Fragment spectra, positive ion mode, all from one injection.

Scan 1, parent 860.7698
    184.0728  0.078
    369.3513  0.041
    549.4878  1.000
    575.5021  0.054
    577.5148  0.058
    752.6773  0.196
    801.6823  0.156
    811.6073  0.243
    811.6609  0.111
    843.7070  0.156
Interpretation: C54H102NO6+; most likely C54H98O6 as [M+NH4]+. No structure assigned. A better scan would help confirm this. Estimated probability 0.78. RT = 583 s.
Peak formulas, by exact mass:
m/z 369.3513 C27H45+
m/z 549.4878 C35H65O4+
m/z 575.5021 C37H67O4+
m/z 577.5148 C37H69O4+
m/z 752.6773 C46H90NO6+ loss of C8H12

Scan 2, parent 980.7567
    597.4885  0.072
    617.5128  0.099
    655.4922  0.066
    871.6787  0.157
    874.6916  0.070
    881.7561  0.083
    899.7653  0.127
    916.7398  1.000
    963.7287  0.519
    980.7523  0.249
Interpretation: Precursor loses NH3 to 963.7287, CH2O2 + H2O to 916.7398. RT = 584 s

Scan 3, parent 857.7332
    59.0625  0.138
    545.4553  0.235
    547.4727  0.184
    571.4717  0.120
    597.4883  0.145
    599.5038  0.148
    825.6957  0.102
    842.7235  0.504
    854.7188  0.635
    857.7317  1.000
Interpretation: Composition C53H97N2O6+; not identified further. Another ion of the same compound would help confirm this. RT = 585 s

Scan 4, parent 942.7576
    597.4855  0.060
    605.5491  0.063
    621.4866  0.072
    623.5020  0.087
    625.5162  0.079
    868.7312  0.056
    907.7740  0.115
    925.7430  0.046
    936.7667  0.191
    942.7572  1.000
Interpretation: Tentative composition C61H100NO6+. Likely class: Glycerolipids. Estimated probability 0.89. RT = 589 s.
Peak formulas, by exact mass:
m/z 597.4855 C39H65O4+
m/z 605.5491 C39H73O4+
m/z 621.4866 C41H65O4+
m/z 623.5020 C41H67O4+
m/z 625.5162 C41H69O4+
m/z 942.7572 precursor

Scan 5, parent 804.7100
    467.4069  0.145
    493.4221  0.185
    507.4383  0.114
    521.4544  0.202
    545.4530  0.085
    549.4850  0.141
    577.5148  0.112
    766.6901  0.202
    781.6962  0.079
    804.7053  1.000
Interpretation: Tentative composition C50H94NO6+. Likely class: Glycerolipids. Estimated probability 0.89. RT = 590 s.
Peak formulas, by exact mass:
m/z 467.4069 C29H55O4+
m/z 493.4221 C31H57O4+
m/z 507.4383 C32H59O4+
m/z 521.4544 C33H61O4+
m/z 545.4530 C35H61O4+
m/z 549.4850 C35H65O4+
m/z 577.5148 C37H69O4+
m/z 766.6901 C47H92NO6+ loss of C3H2
m/z 804.7053 precursor

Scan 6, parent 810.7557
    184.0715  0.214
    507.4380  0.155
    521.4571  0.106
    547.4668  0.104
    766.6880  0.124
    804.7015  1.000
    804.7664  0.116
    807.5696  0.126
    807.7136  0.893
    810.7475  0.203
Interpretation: Tentative composition C50H100NO6+. Some main peaks are unassigned, so the spectrum may be mixed. RT = 590 s

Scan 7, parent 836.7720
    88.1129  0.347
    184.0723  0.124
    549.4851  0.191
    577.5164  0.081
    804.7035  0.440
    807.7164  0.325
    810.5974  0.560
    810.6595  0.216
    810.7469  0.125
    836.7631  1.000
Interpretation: Tentative composition C52H102NO6+. RT = 591 s

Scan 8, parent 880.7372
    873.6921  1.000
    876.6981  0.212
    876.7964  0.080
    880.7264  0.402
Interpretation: Tentative composition C56H98NO6+. A better scan would help confirm this. Some main peaks are unassigned, so the spectrum may be mixed. RT = 591 s

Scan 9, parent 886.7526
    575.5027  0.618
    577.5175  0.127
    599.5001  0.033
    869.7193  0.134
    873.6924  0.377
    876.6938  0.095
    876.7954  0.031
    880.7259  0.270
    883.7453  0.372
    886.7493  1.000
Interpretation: Composition C55H100NO7+; not identified further. A better scan would help confirm this. RT = 591 s

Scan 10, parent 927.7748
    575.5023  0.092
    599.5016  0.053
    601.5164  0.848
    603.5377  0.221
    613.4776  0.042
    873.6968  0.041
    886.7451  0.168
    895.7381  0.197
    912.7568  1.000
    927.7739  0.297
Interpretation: Tentative composition C57H103N2O7+. Another ion of the same compound would help confirm this. Estimated probability 0.77. RT = 592 s.
Peak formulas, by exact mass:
m/z 886.7451 C55H100NO7+ loss of C2H3N
m/z 927.7739 precursor

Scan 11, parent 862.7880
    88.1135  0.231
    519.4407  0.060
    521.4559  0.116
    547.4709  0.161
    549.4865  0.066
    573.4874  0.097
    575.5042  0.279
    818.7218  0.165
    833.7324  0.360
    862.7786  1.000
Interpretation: Tentative composition C54H104NO6+. Estimated probability 0.77. RT = 593 s.
Peak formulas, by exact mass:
m/z 519.4407 C33H59O4+
m/z 521.4559 C33H61O4+
m/z 547.4709 C35H63O4+
m/z 549.4865 C35H65O4+
m/z 575.5042 C37H67O4+
m/z 818.7218 C51H96NO6+ loss of C3H8
m/z 862.7786 precursor

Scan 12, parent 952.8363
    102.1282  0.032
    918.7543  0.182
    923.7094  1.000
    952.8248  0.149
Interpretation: Tentative composition C61H110NO6+. Some main peaks are unassigned, so the spectrum may be mixed. RT = 594 s

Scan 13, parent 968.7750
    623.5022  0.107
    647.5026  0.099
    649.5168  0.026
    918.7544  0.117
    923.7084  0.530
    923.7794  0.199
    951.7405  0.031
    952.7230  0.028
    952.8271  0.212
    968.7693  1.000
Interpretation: Tentative composition C63H102NO6+. Likely class: Glycerolipids. Estimated probability 0.74. RT = 594 s.
Peak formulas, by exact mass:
m/z 623.5022 C41H67O4+
m/z 647.5026 C43H67O4+
m/z 649.5168 C43H69O4+
m/z 918.7544 C59H100NO6+ loss of C4H2
m/z 923.7084 C61H95O6+ loss of C2H7N
m/z 951.7405 C63H99O6+ loss of NH3
m/z 968.7693 precursor

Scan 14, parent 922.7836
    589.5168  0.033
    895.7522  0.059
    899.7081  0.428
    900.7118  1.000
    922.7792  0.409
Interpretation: Tentative composition C59H104NO6+. Some main peaks are unassigned, so the spectrum may be mixed. RT = 596 s

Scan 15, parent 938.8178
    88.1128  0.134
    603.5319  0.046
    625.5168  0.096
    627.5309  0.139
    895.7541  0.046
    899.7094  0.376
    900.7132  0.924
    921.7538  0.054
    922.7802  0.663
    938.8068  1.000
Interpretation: Tentative composition C60H108NO6+. RT = 596 s

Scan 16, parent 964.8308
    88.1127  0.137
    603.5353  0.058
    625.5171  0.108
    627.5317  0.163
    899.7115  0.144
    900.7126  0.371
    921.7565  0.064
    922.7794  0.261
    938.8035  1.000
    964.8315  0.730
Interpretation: Tentative composition C62H110NO6+. A better scan would help confirm this. Some main peaks are unassigned, so the spectrum may be mixed. RT = 597 s

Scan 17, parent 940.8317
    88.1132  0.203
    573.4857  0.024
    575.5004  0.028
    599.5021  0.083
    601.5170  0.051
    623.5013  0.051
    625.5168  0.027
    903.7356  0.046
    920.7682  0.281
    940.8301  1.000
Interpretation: Tentative composition C60H110NO6+. RT = 604 s

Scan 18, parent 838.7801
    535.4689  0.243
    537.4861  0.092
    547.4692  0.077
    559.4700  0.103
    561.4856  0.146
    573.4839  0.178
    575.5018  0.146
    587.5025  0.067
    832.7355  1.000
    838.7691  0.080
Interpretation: Tentative composition C52H104NO6+. A better scan would help confirm this. Some main peaks are unassigned, so the spectrum may be mixed. RT = 609 s

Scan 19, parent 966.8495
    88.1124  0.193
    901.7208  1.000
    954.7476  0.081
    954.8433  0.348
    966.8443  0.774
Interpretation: Tentative composition C62H112NO6+. RT = 610 s

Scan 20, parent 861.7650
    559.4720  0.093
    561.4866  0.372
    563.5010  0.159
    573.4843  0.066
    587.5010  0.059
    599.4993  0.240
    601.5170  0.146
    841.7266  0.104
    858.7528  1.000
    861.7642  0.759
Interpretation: Tentative composition C53H101N2O6+. Another ion of the same compound would help confirm this. RT = 611 s

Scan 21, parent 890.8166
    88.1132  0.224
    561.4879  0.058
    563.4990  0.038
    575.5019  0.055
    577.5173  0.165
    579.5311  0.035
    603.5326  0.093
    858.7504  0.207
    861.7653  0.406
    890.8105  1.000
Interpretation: Tentative composition C56H108NO6+. RT = 612 s

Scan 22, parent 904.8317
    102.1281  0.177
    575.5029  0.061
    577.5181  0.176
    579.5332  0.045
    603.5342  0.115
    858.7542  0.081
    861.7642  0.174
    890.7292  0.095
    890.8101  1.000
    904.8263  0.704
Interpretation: Composition C57H110NO6+; not identified further. Likely class: Glycerolipids. A better scan would help confirm this. Estimated probability 0.93. RT = 612 s.
Peak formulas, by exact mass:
m/z 575.5029 C37H67O4+
m/z 577.5181 C37H69O4+
m/z 579.5332 C37H71O4+
m/z 603.5342 C39H71O4+
m/z 890.8101 C56H108NO6+ loss of CH2
m/z 904.8263 precursor

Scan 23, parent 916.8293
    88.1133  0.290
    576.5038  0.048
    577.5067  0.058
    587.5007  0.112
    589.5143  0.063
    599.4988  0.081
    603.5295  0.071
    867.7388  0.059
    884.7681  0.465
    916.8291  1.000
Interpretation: Tentative composition C58H110NO6+. A better scan would help confirm this. RT = 613 s

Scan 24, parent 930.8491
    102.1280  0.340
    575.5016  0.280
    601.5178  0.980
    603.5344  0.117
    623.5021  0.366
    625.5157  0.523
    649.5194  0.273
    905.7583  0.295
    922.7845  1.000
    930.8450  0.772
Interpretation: Tentative composition C59H112NO6+. RT = 614 s

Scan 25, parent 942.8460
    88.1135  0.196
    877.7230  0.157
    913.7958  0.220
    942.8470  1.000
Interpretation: Tentative composition C60H112NO6+. A better scan would help confirm this. RT = 619 s

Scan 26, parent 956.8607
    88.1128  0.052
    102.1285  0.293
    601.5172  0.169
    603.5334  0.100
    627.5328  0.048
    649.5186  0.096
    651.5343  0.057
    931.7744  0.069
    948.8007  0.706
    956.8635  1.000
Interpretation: Composition C61H114NO6+; not identified further. RT = 620 s

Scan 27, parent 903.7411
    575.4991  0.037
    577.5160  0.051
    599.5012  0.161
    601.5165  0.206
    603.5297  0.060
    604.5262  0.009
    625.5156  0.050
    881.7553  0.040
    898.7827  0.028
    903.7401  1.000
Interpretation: C57H100NaO6+; most likely C57H100O6 as [M+Na]+. No structure assigned. Likely class: Glycerolipids. Estimated probability 0.83. RT = 621 s

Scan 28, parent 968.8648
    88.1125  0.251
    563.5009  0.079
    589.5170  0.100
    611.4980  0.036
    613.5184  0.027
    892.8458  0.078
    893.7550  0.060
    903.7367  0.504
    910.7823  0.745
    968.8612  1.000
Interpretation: Tentative composition C62H114NO6+. Estimated probability 0.77. RT = 622 s.
Peak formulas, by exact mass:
m/z 563.5009 C36H67O4+
m/z 589.5170 C38H69O4+
m/z 611.4980 C40H67O4+
m/z 892.8458 C60H110NO3+ loss of C2H4O3
m/z 910.7823 C58H104NO6+ loss of C4H10
m/z 968.8612 precursor

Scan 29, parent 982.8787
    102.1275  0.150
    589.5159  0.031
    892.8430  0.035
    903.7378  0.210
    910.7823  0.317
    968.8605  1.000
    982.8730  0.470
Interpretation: Tentative composition C63H116NO6+. A better scan would help confirm this. Estimated probability 0.77. RT = 622 s.
Peak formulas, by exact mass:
m/z 910.7823 C58H104NO6+ loss of C5H12
m/z 968.8605 C62H114NO6+ loss of CH2
m/z 982.8730 precursor

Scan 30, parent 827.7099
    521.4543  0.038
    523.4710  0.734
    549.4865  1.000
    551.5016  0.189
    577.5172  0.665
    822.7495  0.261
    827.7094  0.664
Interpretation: Tentative composition C51H96NaO6+. Estimated probability 0.58. RT = 624 s

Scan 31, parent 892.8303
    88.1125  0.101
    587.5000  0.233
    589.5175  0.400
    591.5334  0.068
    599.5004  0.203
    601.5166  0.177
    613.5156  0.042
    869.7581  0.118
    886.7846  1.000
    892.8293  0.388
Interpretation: Tentative composition C56H110NO6+. A better scan would help confirm this. Some main peaks are unassigned, so the spectrum may be mixed. RT = 624 s

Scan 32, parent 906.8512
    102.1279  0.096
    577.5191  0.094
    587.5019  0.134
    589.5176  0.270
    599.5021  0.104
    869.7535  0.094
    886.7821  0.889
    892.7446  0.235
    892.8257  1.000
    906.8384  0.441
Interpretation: Tentative composition C57H112NO6+. A better scan would help confirm this. RT = 625 s

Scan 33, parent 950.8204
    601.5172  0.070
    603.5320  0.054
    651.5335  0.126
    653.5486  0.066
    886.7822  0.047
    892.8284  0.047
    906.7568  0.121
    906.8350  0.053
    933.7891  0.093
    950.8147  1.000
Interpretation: Composition C61H108NO6+; not identified further. Likely class: Glycerolipids. A better scan would help confirm this. Estimated probability 0.93. RT = 625 s.
Peak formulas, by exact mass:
m/z 601.5172 C39H69O4+
m/z 603.5320 C39H71O4+
m/z 651.5335 C43H71O4+
m/z 653.5486 C43H73O4+
m/z 886.7822 C56H104NO6+ loss of C5H4
m/z 906.7568 C58H100NO6+ loss of C3H8
m/z 933.7891 C61H105O6+ loss of NH3
m/z 950.8147 precursor

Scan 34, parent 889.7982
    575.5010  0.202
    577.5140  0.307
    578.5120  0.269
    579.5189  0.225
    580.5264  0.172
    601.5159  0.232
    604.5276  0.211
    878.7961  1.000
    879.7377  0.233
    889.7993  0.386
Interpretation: Composition C55H105N2O6+; not identified further. Another ion of the same compound would help confirm this. Estimated probability 0.94. RT = 626 s.
Peak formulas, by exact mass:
m/z 578.5120 C36H68NO4+
m/z 580.5264 C36H70NO4+
m/z 604.5276 C38H70NO4+
m/z 889.7993 precursor

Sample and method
Sample origin: Homo sapiens
This injection: material: plasma
Project: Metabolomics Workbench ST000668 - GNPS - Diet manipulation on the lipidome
